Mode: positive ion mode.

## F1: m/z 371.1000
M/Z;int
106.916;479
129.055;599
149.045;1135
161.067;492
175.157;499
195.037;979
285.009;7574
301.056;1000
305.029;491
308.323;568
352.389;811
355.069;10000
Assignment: Reads as siloxane background ion. tR 3373 s.

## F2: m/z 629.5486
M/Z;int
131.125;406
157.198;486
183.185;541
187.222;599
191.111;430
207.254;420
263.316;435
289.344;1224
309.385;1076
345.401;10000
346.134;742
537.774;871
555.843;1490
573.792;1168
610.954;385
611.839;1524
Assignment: Best ion formula, uncertain: C41H73O4+. tR 3522 s.

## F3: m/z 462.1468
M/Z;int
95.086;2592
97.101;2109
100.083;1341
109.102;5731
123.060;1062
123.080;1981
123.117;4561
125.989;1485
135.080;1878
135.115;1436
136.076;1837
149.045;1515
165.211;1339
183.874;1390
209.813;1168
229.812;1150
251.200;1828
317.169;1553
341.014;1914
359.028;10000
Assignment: Likely formula C22H30ClNO4S ([M+Na]+, ion C22H30ClNNaO4S+). tR 2791 s.
Assigned peaks: 251.200 C16H27O2+; 136.076 C8H10NO+; 135.080 C9H11O+; 123.117 C9H15+; 123.080 C8H11O+; 109.102 C8H13+; 97.101 C7H13+; 95.086 C7H11+
Candidates for C22H30ClNO4S [M+Na]+, with the chance of each: 49% Cc1cc(Cl)ccc1S(=O)(=O)NCC1C2CCC(CC2)C1C=CCCCC(=O)O; 51% something else

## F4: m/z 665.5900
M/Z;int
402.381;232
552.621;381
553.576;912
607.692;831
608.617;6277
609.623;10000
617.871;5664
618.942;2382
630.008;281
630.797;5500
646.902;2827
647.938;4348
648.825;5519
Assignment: Best ion formula, uncertain: C41H78NO5+. What was isolated is the M+1 isotope of that ion. tR 3755 s.

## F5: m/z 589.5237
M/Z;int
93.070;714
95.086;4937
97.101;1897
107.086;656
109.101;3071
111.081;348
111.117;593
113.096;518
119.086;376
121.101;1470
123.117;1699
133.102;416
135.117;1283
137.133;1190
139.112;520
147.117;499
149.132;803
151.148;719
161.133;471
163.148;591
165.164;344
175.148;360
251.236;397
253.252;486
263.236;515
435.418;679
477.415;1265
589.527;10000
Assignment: Low-mass fragments fit 165.164 C12H21+, 163.148 C12H19+, 161.133 C12H17+, 151.148 C11H19+, 149.132 C11H17+, 147.117 C11H15+, 137.133 C10H17+, 135.117 C10H15+, 133.102 C10H13+, 123.117 C9H15+, 121.101 C9H13+, 119.086 C9H11+, 111.117 C8H15+, 109.101 C8H13+, 107.086 C8H11+, 97.101 C7H13+, 95.086 C7H11+, 93.070 C7H9+. tR 2986 s.

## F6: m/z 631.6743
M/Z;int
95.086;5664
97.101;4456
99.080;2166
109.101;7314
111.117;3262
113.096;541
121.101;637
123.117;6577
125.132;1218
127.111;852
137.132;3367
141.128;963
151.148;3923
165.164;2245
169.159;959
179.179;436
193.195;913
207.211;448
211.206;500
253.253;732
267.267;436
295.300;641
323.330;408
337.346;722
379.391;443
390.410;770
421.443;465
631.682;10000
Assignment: Formula candidates: C44H87O+ 0.50. The first would be C44H86O as [M+H]+. Assuming C44H87O+: fragment formulas: 421.443 C29H57O+, 379.391 C26H51O+, 337.346 C23H45O+, 323.330 C22H43O+, 295.300 C20H39O+, 267.267 C18H35O+, 253.253 C17H33O+, 211.206 C14H27O+, 207.211 C15H27+, 193.195 C14H25+, 179.179 C13H23+, 169.159 C11H21O+, 165.164 C12H21+, 151.148 C11H19+, 141.128 C9H17O+, 137.132 C10H17+, 127.111 C8H15O+, 125.132 C9H17+, 123.117 C9H15+, 121.101 C9H13+, 113.096 C7H13O+, 111.117 C8H15+, 109.101 C8H13+, 99.080 C6H11O+, 97.101 C7H13+, 95.086 C7H11+. tR 4229 s.

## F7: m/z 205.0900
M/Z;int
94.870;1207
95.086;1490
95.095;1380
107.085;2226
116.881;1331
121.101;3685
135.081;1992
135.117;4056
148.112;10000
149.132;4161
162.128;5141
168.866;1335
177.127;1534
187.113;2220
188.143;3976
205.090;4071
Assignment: Low-mass fragments fit 95.086 C7H11+. tR 3814 s.

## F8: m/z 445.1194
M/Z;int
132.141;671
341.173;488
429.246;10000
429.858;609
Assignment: Reads as siloxane background ion. This scan alone may not settle the call. tR 2823 s.

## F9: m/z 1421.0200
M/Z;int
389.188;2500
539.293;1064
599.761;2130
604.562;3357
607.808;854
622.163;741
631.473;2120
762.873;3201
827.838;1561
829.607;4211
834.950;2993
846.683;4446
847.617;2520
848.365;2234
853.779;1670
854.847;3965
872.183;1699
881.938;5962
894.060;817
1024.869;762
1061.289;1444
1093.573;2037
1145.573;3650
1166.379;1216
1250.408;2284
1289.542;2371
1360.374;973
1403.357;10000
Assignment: Best ion formula, uncertain: C77H148NO17P2+. This ion alone may not settle the call. Some main peaks are unassigned, so the spectrum may be mixed. tR 4009 s.

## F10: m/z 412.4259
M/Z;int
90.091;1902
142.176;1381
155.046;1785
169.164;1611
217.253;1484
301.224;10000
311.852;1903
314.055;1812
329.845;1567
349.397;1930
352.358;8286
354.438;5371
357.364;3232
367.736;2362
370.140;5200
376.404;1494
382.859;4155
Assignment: Neutral losses: 2 H2O to 376.404. Low-mass fragments fit 90.091 C4H12NO+. tR 3160 s.

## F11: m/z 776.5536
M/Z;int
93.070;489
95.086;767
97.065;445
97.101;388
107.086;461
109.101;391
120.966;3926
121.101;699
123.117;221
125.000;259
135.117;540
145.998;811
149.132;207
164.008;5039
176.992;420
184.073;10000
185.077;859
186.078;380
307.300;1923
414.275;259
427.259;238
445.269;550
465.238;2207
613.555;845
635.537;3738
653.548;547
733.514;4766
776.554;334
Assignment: Best ion formula, uncertain: C43H80NNaO7P+. tR 3660 s.
Assigned peaks: 776.554 precursor; 733.514 C41H75NaO7P+ loss of C2H5N; 635.537 C41H72NaO3+; 465.238 C23H39NaO6P+; 307.300 C21H39O+; 176.992 C3H7NaO5P+; 164.008 C2H8NNaO4P+; 145.998 C2H6NNaO3P+; 135.117 C10H15+; 121.101 C9H13+; 107.086 C8H11+; 97.065 C6H9O+; 95.086 C7H11+; 93.070 C7H9+

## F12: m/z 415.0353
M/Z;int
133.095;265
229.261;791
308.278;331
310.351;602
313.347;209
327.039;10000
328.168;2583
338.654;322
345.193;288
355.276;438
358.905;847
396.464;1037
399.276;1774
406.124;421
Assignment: Reads as inorganic or metal-containing ion. This scan alone may not settle the call. tR 3380 s.

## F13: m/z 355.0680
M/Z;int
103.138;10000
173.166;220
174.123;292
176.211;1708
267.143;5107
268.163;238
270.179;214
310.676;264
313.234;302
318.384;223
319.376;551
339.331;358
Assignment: Reads as siloxane background ion. This scan alone may not settle the call. tR 3336 s.

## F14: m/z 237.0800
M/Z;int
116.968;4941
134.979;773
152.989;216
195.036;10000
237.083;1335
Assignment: Reads as calcium adduct ion (CaC8H21O3S+). tR 3627 s.

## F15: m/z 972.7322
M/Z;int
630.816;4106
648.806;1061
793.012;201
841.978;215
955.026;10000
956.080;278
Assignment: Composition C54H102NO13+; not identified further. This scan alone may not settle the call. Some main peaks are unassigned, so the spectrum may be mixed. tR 3647 s.

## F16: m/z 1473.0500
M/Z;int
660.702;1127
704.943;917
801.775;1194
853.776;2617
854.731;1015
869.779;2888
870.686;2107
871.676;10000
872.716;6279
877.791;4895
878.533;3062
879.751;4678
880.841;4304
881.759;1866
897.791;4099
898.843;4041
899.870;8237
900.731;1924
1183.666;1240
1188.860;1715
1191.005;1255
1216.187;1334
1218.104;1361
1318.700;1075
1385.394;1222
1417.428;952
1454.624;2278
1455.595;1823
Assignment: Best ion formula, uncertain: C81H152NO17P2+. Some main peaks are unassigned, so the spectrum may be mixed. tR 4051 s.

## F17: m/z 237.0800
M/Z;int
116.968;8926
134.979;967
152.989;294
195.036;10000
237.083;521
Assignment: Reads as calcium adduct ion (CaC8H21O3S+). tR 3869 s.

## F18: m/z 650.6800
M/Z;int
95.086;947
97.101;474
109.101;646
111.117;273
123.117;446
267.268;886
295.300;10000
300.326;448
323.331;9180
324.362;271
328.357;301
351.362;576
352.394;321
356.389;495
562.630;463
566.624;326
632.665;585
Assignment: Best ion formula, uncertain: C43H88NO2+. tR 4162 s.
Assigned peaks: 562.630 C39H80N+ loss of C4H8O2; 356.389 C23H50NO+; 351.362 C24H47O+; 323.331 C22H43O+; 300.326 C19H42NO+; 295.300 C20H39O+; 267.268 C18H35O+; 123.117 C9H15+; 109.101 C8H13+; 97.101 C7H13+; 95.086 C7H11+

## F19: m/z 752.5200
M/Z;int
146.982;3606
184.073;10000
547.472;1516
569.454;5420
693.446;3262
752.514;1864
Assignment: Best ion formula, uncertain: C42H75NO8P+. tR 3035 s.
Assigned peaks: 752.514 precursor; 693.446 C39H66O8P+ loss of C3H9N; 547.472 C35H63O4+; 184.073 C5H15NO4P+

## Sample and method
Organism or sample type: Homo sapiens
Mass spectrometer: LTQ Orbitrap Velos
Sample metadata: method: lipidomics LC-MS/MS positive mode, HSS T3 column, LTQ Orbitrap Velos; material: primary human airway epithelial cells; treatment: mock infection; time: 12 h
Data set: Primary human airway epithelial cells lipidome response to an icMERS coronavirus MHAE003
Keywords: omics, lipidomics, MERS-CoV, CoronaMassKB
